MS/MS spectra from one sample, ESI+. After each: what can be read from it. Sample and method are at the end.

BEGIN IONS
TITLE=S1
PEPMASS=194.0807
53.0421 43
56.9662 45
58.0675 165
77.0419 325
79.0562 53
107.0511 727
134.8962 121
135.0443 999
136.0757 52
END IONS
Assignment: Tentative composition C10H12NO3+. The call may need more than this one scan. Some main peaks are unassigned, so the spectrum may be mixed. Retention time: 1320 s.

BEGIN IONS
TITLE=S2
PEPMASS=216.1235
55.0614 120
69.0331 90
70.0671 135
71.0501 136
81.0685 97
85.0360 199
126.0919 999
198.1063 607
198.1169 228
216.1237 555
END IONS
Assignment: Composition C10H18NO4+; not identified further. A better scan would help confirm this. Retention time: 1322 s.

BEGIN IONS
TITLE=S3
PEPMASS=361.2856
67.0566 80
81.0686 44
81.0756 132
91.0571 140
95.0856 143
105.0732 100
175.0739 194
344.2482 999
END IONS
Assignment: Tentative composition C22H37N2O2+. A better scan would help confirm this. Retention time: 1327 s.

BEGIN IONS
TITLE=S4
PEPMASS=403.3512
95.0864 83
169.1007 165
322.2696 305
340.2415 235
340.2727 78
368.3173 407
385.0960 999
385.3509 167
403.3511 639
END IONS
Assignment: Mass differences fit H2O + NH3 to 368.3173. Small ions: 95.0864 C7H11+. No formula scored well. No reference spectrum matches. Retention time: 1328 s.

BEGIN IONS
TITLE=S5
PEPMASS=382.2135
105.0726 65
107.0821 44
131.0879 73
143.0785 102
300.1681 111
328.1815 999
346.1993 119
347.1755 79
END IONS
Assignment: Tentative composition C22H33KNO2+. Another ion of the same compound would help confirm this. Retention time: 1330 s.
Fragment ions: m/z 347.1755 C22H28KO+; m/z 328.1815 C19H29KO2+•

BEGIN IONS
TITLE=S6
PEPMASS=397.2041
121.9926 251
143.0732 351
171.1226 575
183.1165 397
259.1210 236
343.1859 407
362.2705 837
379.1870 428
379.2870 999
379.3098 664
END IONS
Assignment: No formula scored well. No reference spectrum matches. Retention time: 1331 s.

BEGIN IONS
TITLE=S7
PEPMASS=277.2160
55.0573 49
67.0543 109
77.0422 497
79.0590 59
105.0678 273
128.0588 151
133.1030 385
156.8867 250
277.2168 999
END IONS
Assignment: Tentative composition C18H29O2+. Some main peaks are unassigned, so the spectrum may be mixed. Retention time: 1332 s.

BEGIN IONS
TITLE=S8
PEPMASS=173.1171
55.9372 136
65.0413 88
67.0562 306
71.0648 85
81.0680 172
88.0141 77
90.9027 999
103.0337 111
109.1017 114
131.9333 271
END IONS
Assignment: Tentative composition C9H17O3+. The call may need more than this one scan. Some main peaks are unassigned, so the spectrum may be mixed. Retention time: 1333 s.

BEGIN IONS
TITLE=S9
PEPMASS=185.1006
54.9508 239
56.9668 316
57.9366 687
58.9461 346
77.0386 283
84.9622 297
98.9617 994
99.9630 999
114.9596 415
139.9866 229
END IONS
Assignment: No formula scored well. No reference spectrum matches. Retention time: 1333 s.

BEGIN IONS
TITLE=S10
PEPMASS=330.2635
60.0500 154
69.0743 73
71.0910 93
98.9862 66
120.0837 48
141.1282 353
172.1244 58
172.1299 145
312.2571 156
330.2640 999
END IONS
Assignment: Composition C18H36NO4+; not identified further. Retention time: 1334 s.

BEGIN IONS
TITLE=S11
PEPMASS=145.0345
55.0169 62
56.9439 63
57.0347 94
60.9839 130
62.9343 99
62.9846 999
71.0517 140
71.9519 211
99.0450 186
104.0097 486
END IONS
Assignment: Small ions: 99.0450 C5H7O2+, 57.0347 C3H5O+, 55.0169 C3H3O+. No formula scored well. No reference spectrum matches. Retention time: 1338 s.

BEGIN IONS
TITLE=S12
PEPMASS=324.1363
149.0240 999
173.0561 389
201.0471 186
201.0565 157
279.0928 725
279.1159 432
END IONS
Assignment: Mass differences fit CH3NO to 279.1159. Formula candidates: C15H22N3O3S+ 0.44. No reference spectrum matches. Retention time: 1344 s.

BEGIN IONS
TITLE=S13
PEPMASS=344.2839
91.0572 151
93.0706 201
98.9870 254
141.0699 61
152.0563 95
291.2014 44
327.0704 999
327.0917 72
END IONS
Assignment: Small ions: 141.0699 C11H9+, 93.0706 C7H9+. No formula scored well. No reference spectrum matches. Retention time: 1344 s.

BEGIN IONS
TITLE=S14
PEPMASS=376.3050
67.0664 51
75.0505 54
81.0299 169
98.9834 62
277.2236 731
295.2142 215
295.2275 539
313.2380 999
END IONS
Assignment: Tentative composition C20H42NO5+. Retention time: 1347 s.
Fragment ions: m/z 313.2380 C18H33O4+; m/z 295.2275 C18H31O3+

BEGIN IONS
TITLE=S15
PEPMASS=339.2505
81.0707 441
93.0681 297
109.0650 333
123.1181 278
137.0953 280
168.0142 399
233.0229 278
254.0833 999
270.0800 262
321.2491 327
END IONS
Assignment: Small ions: 123.1181 C9H15+, 81.0707 C6H9+. No formula scored well. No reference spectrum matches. Retention time: 1350 s.

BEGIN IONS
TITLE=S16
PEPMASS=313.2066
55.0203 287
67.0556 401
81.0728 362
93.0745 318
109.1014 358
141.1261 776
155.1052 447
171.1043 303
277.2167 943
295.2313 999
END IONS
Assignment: Small ions: 109.1014 C8H13+. No formula scored well. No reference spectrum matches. Retention time: 1352 s.

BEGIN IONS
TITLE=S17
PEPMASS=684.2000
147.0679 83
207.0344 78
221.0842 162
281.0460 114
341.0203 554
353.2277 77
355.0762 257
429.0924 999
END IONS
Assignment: Reads as siloxane background ion. Retention time: 1355 s.

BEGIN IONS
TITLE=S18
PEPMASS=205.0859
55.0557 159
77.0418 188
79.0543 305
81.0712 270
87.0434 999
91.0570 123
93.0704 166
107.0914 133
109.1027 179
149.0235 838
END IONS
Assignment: Mass differences fit C4H8 to 149.0235. Formula candidates: C12H13O3+ 0.89. Under C12H13O3+: peaks explained: 149.0235 C8H5O3+, 93.0704 C7H9+, 87.0434 C4H7O2+, 79.0543 C6H7+. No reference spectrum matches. Retention time: 1357 s.

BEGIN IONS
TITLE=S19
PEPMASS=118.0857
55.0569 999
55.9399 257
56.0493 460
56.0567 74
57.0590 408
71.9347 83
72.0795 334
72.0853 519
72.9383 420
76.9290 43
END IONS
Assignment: Composition C5H12NO2+; not identified further. Some main peaks are unassigned, so the spectrum may be mixed. Retention time: 1361 s.

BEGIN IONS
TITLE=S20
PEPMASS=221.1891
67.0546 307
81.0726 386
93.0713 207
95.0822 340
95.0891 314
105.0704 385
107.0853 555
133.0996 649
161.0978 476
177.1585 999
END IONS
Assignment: Composition C15H25O+; not identified further. Some main peaks are unassigned, so the spectrum may be mixed. Retention time: 1361 s.

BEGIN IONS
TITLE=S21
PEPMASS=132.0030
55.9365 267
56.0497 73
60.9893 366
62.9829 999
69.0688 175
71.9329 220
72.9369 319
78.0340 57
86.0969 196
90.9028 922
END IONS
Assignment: Reads as inorganic or metal-containing ion. Retention time: 1365 s.

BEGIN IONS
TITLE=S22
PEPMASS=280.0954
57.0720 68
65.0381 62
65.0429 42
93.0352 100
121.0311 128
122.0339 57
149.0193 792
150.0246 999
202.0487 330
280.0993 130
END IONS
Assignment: Mass differences fit C6H6 to 202.0487. Small ions: 65.0381 C5H5+. No formula scored well. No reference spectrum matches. Retention time: 1365 s.

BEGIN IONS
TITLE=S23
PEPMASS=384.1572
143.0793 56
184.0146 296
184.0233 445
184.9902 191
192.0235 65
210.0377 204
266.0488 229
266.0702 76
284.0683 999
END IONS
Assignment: Tentative composition C17H26N3O5S+. Retention time: 1372 s.
Fragment ions: m/z 266.0488 C12H12NO4S+; m/z 210.0377 C13H8NS+; m/z 192.0235 C8H6N3OS+; m/z 184.9902 C7H5O4S+; m/z 184.0233 C7H6NO5+

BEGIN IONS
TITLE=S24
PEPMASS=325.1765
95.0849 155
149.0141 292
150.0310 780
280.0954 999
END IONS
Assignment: Composition C19H26NaO3+; not identified further. Another ion of the same compound would help confirm this. Retention time: 1377 s.

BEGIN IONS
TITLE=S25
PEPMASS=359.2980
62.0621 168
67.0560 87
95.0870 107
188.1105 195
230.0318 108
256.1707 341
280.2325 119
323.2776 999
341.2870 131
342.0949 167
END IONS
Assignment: Tentative composition C20H40NO4+. What was isolated is the M+1 isotope of that ion. Retention time: 1378 s.

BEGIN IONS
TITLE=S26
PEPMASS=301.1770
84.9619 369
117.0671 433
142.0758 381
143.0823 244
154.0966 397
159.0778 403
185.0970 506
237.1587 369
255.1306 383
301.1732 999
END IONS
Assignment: No formula scored well. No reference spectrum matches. Retention time: 1379 s.

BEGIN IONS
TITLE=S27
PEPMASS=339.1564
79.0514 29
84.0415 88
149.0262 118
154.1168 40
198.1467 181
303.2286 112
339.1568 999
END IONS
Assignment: Tentative composition C19H24NaO4+. Another ion of the same compound would help confirm this. Retention time: 1379 s.

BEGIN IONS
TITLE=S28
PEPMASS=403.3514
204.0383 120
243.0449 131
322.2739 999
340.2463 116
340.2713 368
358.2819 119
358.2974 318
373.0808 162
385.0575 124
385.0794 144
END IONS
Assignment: Formula candidates: C22H47N2O4+ 0.27. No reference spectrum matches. Retention time: 1379 s.

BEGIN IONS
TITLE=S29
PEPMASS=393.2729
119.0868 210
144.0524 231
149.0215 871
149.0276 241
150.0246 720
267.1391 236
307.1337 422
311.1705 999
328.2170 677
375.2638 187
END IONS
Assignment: Mass differences fit H2O to 375.2638. Small ions: 119.0868 C9H11+. No formula scored well. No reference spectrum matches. Retention time: 1383 s.

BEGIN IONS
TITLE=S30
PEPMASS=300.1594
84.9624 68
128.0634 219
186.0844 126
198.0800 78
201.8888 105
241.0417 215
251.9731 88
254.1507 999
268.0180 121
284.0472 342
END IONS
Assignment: Tentative composition C18H22NO3+. Retention time: 1384 s.

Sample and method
Source given for the study: vinegar
MS platform: Agilent 5977B,  TripleTOF5600
Sample metadata: material: commercial vinegar
Project: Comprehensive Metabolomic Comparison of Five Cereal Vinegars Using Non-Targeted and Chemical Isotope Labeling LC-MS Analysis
Keywords: GC-MS, LC-MS
MassIVE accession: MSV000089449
